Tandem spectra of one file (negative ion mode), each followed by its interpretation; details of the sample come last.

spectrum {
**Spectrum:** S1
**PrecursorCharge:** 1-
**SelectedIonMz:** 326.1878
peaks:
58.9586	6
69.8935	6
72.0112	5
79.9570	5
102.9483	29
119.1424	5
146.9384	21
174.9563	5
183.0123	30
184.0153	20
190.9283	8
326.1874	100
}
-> Ion formula C18H29O3S-; adduct and structure open. The selected precursor is its M+1 isotope peak. Retention 542 s. Energy setting: 35.

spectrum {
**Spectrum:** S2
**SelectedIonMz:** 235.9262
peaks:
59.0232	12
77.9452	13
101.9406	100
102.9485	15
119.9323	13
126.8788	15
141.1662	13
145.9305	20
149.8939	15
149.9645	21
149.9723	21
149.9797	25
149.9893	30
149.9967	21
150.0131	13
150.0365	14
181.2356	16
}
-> Likely inorganic or metal-containing ion. Confidence 0.65. Retention 542 s. Energy setting: 35.

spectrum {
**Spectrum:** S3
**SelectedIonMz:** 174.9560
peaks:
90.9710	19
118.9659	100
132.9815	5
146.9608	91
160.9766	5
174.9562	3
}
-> Probably not a sample metabolite as such: calcium adduct ion, CaC3H3O6-. Confidence 0.89. Retention 543 s. Energy setting: 35.

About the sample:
Source: Homo sapiens
Mass spectrometer: Thermo Fusion Tribrid Orbitrap
Preparation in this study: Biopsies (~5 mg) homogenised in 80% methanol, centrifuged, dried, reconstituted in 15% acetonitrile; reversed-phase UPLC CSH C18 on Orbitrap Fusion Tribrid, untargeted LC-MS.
Clinical group: non-IBD control
Material: colon biopsy
Treatment: none (non-IBD control)
Run details: chromatography: Reversed phase; ACQUITY UPLC CSH C18 (100 x 1 mm, 1.7 um); sample source: Biopsy
Project: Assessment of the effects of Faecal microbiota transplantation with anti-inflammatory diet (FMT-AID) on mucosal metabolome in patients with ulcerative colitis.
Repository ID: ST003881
